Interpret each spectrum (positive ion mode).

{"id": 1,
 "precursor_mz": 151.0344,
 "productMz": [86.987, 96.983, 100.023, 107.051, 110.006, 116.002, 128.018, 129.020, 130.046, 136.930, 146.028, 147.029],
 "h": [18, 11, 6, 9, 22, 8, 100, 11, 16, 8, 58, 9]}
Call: Likely magnesium adduct ion: MgC5H7N2O2+. Confidence 0.56. Retention time: 0.6 min.

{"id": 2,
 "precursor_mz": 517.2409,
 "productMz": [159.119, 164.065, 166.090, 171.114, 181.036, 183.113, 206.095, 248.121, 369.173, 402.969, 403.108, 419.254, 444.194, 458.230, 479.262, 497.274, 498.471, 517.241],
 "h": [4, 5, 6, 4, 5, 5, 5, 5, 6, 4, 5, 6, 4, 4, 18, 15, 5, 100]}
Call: Ion formula probably C26H38NaO9+. Another ion of the same compound would help confirm this. Retention time: 2.8 min.

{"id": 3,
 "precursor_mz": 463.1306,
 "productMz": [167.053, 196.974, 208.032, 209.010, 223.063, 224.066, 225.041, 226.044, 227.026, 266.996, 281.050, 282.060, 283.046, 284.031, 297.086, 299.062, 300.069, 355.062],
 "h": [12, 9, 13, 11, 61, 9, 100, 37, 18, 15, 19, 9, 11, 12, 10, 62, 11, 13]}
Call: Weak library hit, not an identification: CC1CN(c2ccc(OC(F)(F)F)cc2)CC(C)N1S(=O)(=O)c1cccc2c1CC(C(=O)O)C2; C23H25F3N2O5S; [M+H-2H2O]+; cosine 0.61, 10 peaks. No confident formula. Retention time: 6.1 min.

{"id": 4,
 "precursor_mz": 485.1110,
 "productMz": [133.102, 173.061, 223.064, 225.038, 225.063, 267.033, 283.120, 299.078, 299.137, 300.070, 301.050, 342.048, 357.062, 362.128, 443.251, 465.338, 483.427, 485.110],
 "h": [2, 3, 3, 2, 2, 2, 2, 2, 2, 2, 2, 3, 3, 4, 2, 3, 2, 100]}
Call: Ion formula probably C23H21F3N2NaO3S+. Another ion of the same compound would help confirm this. Confidence 0.83. Retention time: 6.2 min.
Fragment ions: 133.102 C7H14FO+ | 485.110 precursor

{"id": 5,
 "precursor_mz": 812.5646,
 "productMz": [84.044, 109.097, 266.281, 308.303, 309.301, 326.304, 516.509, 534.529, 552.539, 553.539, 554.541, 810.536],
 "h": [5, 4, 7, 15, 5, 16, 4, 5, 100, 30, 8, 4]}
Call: C41H83NO12P+; most likely C41H82NO12P as [M+H]+. No structure assigned. Confidence 0.78. Retention time: 6.9 min.
Fragment ions: 84.044 C4H6NO+ | 326.304 C20H40NO2+ | 516.509 C35H66NO+

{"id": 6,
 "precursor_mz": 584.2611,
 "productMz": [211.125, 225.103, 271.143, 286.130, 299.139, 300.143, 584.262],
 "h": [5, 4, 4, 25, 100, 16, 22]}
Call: Ion formula probably C30H39ClN5O5+. A better scan would help confirm this. Confidence 0.77. Retention time: 7.5 min.
Fragment ions: 211.125 C13H20Cl+ | 271.143 C16H19N2O2+ | 584.262 precursor

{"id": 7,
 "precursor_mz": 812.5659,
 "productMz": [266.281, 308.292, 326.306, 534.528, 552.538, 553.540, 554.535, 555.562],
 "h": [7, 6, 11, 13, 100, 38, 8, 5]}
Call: C41H83NO12P+; most likely C41H82NO12P as [M+H]+. No structure assigned. Confidence 0.81. Retention time: 7.8 min.
Fragment ions: 308.292 C20H38NO+ | 326.306 C20H40NO2+

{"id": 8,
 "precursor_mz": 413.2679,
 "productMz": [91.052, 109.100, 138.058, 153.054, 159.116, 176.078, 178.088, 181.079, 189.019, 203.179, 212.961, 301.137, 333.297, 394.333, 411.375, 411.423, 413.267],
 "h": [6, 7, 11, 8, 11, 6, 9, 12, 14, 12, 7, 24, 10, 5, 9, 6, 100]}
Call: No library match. No confident formula. Small ions: 159.116 C12H15+, 109.100 C8H13+. Retention time: 7.8 min.

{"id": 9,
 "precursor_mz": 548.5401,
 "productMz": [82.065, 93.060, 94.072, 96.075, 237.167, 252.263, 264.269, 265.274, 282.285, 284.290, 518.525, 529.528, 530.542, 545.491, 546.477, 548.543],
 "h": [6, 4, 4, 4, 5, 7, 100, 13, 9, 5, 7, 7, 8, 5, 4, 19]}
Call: The ion is C36H70NO2+. Retention time: 8.5 min.

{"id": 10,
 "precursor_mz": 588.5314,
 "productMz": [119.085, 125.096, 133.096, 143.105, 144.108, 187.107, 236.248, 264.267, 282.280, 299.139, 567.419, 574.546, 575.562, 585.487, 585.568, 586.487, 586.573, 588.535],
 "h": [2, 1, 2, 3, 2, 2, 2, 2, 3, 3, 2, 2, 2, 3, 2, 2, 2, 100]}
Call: The ion is C36H71NNaO3+. Another ion of the same compound would help confirm this. Retention time: 8.5 min.

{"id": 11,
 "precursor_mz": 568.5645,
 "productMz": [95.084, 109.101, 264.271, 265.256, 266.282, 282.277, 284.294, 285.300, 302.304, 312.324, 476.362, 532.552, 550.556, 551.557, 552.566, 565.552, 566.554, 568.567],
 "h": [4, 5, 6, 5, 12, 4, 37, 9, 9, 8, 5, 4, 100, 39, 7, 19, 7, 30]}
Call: Probably Cer 36:0;O2, C36H73NO3, as [M+H]+. Confidence 0.85. Retention time: 9.1 min.
Fragment ions: 95.084 C7H11+ | 109.101 C8H13+ | 266.282 C18H36N+ | 282.277 C18H36NO+ | 284.294 C18H38NO+ | 302.304 C18H40NO2+ | 312.324 C20H42NO+ | 550.556 C36H72NO2+ | 568.567 precursor

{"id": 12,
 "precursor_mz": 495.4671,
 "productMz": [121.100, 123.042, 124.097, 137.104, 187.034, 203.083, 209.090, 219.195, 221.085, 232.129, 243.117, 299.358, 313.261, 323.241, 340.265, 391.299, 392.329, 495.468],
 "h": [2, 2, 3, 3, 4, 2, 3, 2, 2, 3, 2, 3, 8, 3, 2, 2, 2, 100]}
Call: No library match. No confident formula. Small ions: 121.100 C9H13+. Retention time: 9.2 min.

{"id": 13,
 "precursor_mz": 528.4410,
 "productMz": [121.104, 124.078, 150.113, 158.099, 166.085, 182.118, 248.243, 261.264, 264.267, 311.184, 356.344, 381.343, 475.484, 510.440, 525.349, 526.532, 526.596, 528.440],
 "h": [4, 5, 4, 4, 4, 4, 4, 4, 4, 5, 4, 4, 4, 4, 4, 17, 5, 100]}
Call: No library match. No confident formula. Retention time: 9.2 min.

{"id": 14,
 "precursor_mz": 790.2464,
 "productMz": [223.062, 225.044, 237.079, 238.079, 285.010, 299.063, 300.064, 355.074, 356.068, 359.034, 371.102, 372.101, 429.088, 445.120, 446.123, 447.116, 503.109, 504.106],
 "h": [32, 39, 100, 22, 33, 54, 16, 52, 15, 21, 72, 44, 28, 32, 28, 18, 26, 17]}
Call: Likely siloxane background ion. Confidence 0.95. Retention time: 9.5 min.

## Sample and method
Species: Homo sapiens
Instrument: maXis
Clinical group: healthy
Extract: methanol-water (1:1)
Method: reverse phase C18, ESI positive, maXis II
Material: feces
Data set: twin study
Repository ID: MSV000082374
